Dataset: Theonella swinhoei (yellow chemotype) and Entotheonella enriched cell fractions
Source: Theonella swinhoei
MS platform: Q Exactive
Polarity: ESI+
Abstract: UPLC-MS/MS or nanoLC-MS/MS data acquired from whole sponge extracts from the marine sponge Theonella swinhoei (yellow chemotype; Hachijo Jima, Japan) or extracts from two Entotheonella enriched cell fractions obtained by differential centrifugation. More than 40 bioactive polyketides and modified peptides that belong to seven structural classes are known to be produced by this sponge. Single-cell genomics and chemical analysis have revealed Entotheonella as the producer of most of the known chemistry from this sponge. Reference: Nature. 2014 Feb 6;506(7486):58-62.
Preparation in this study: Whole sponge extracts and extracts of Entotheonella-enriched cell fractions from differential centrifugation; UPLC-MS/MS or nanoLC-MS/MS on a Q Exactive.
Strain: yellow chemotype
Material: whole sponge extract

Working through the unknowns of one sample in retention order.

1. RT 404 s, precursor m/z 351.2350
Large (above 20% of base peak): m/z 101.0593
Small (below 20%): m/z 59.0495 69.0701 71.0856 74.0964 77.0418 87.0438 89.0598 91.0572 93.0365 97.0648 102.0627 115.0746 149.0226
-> Ion C17H35O7+, likely [M+H]+ of C17H34O7; structure open.
Assigned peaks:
59.0495 = C3H7O+
71.0856 = C5H11+
87.0438 = C4H7O2+
97.0648 = C6H9O+
101.0593 = C5H9O2+
115.0746 = C6H11O2+

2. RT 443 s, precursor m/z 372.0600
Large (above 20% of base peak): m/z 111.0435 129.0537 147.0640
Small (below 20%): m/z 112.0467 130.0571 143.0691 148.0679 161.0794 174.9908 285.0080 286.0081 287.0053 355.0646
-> By mass alone: 129.0537 C6H9O3+, 111.0435 C6H7O2+.

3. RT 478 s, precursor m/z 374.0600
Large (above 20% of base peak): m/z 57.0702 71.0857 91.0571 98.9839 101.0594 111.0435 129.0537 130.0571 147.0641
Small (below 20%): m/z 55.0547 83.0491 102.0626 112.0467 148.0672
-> By mass alone: 129.0537 C6H9O3+, 111.0435 C6H7O2+, 101.0594 C5H9O2+, 83.0491 C5H7O+, 71.0857 C5H11+, 57.0702 C4H9+. Tentative formulas, best first: C14H17NO9P+, score 0.37.

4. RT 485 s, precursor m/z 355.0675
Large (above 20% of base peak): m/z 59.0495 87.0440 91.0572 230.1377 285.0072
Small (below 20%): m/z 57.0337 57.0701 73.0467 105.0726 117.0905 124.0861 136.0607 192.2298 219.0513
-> By mass alone: 136.0607 C5H6N5+, 124.0861 C6H10N3+, 117.0905 C6H13O2+, 87.0440 C4H7O2+, 59.0495 C3H7O+, 57.0701 C4H9+, 57.0337 C3H5O+.

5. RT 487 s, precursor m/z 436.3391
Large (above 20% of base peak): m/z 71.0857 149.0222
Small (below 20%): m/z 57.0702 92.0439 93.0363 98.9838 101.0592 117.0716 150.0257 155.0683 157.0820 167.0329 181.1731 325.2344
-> Ion C26H46NO4+, likely [M+NH4]+ of C26H42O4; structure open.
Assigned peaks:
57.0702 = C4H9+
71.0857 = C5H11+
101.0592 = C5H9O2+
149.0222 = C8H5O3+
Possible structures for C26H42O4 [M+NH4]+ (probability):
Dinonyl phthalate, CCCCCCCCCOC(=O)c1ccccc1C(=O)OCCCCCCCCC, p=11%
Octyl decyl phthalate, CCCCCCCCCCOC(=O)c1ccccc1C(=O)OCCCCCCCC, p=5%
1-O-heptyl 2-O-undecyl benzene-1,2-dicarboxylate, CCCCCCCCCCCOC(=O)c1ccccc1C(=O)OCCCCCCC, p=4%
bis(2-ethylheptyl) benzene-1,2-dicarboxylate, CCCCCC(CC)COC(=O)c1ccccc1C(=O)OCC(CC)CCCCC, p=3%
other, p=77%

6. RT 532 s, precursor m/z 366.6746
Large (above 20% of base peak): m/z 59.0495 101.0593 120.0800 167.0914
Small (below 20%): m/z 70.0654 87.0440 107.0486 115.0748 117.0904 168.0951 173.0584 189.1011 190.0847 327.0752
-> By mass alone: 120.0800 C8H10N+, 117.0904 C6H13O2+, 115.0748 C6H11O2+, 107.0486 C7H7O+, 101.0593 C5H9O2+, 87.0440 C4H7O2+, 70.0654 C4H8N+, 59.0495 C3H7O+. Commonly read as 120.0800 (phenylalanine immonium), though other structures fit.

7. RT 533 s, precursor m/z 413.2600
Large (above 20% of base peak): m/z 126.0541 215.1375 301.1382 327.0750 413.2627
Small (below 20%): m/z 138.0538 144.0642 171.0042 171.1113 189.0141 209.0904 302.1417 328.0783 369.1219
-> By mass alone: 144.0642 C6H10NO3+, 126.0541 C6H8NO2+.

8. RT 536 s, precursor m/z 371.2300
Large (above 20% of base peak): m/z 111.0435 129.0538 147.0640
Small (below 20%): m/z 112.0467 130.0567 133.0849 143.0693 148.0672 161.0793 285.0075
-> By mass alone: 129.0538 C6H9O3+, 111.0435 C6H7O2+. Tentative formulas, best first: C18H37NaO4P+, score 0.23.

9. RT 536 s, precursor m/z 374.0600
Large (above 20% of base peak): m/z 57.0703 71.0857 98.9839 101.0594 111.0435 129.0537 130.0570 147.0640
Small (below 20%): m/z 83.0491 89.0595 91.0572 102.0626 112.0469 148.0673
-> By mass alone: 129.0537 C6H9O3+, 111.0435 C6H7O2+, 101.0594 C5H9O2+, 89.0595 C4H9O2+, 83.0491 C5H7O+, 71.0857 C5H11+. Tentative formulas, best first: C14H17NO9P+, score 0.31.

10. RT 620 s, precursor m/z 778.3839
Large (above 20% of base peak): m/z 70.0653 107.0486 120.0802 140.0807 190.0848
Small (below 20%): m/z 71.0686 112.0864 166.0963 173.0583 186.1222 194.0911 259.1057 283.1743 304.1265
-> Ion formula probably C38H52N9O9+.
Assigned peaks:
70.0653 = C4H8N+
107.0486 = C7H7O+
112.0864 = C5H10N3+
120.0802 = C8H10N+
140.0807 = C6H10N3O+
166.0963 = C8H12N3O+
173.0583 = C11H9O2+
186.1222 = C8H16N3O2+
190.0848 = C11H12NO2+
194.0911 = C9H12N3O2+
259.1057 = C14H15N2O3+

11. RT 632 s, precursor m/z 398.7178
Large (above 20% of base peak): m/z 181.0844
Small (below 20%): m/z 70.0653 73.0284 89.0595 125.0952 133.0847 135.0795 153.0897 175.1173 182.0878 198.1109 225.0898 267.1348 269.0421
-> By mass alone: 135.0795 C9H11O+, 125.0952 C8H13O+, 89.0595 C4H9O2+, 73.0284 C3H5O2+.

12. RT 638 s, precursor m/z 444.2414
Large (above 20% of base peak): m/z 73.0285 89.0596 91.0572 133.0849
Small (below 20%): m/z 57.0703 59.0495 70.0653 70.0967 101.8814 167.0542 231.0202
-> Ion C18H38NO11+, likely [M+NH4]+ of C18H34O11; structure open.
Assigned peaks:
57.0703 = C4H9+
59.0495 = C3H7O+
73.0285 = C3H5O2+
89.0596 = C4H9O2+
133.0849 = C6H13O3+
167.0542 = C5H11O6+
Possible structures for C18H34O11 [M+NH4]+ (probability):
O=C(O)CCOCCOCCOCCOCCOCCOCCOCCC(=O)O, p=15%
O=COCCOCCOCCOCCOCCOCCOCCOCCOC=O (in silico), p=14%
other, p=71%

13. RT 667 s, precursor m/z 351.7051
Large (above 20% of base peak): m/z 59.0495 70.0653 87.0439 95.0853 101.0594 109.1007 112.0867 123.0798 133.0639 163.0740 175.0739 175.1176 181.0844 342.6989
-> By mass alone: 123.0798 C8H11O+, 112.0867 C5H10N3+, 109.1007 C8H13+, 101.0594 C5H9O2+, 95.0853 C7H11+, 87.0439 C4H7O2+, 70.0653 C4H8N+, 59.0495 C3H7O+. Commonly read as 70.0653 (proline immonium), though other structures fit.

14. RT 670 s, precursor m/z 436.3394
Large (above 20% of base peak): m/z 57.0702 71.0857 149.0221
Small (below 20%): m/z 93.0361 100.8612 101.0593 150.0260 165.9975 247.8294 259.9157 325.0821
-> Likely Diisononyl phthalate, CC(C)CCCCCCOC(=O)c1ccccc1C(=O)OCCCCCCC(C)C or a close isomer (C26H42O4, [M+NH4]+).
Assigned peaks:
57.0702 = C4H9+
71.0857 = C5H11+
101.0593 = C5H9O2+
149.0221 = C8H5O3+
Possible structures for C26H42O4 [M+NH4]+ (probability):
Diisononyl phthalate, CC(C)CCCCCCOC(=O)c1ccccc1C(=O)OCCCCCCC(C)C, p=40%
Bis(3,5,5-trimethylhexyl) phthalate, CC(CCOC(=O)c1ccccc1C(=O)OCCC(C)CC(C)(C)C)CC(C)(C)C, p=6%
Dinonyl phthalate, CCCCCCCCCOC(=O)c1ccccc1C(=O)OCCCCCCCCC, p=4%
other, p=50%

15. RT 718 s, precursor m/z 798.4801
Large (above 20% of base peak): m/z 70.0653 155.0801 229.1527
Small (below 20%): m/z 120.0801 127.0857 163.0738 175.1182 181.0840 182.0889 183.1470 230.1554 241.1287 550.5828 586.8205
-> By mass alone: 127.0857 C6H11N2O+, 120.0801 C8H10N+, 70.0653 C4H8N+. Commonly read as 120.0801 (phenylalanine immonium), 70.0653 (proline immonium), though other structures fit.
